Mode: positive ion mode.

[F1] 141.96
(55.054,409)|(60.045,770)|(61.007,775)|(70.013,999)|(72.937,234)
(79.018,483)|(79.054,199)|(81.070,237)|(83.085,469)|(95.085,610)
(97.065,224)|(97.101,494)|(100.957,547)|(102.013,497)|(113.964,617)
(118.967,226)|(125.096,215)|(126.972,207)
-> Probably not a sample metabolite as such: iron adduct ion, FeC3H4NO2+. A better scan would help confirm this. Retention 8.2 min.

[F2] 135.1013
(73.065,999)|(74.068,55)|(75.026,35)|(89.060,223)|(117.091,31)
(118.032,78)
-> Fragments with one fitting formula: 89.060 C4H9O2+. Retention 8.2 min.

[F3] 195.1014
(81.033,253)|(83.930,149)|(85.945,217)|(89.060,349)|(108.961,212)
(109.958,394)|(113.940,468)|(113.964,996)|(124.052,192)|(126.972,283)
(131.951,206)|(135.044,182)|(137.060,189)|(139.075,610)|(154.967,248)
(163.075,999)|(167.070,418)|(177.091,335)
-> Fragments with one fitting formula: 89.060 C4H9O2+. Retention 8.2 min.

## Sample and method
Listed for the study as a whole: Bacteria, Fungi
Mass spectrometer: Q Exactive Plus
Method: reverse phase LC-MS/MS, Q Exactive Plus
Extract: ethanol swab extract
Material: surface swab extract (ethanol) of wetted wood coupon
Title: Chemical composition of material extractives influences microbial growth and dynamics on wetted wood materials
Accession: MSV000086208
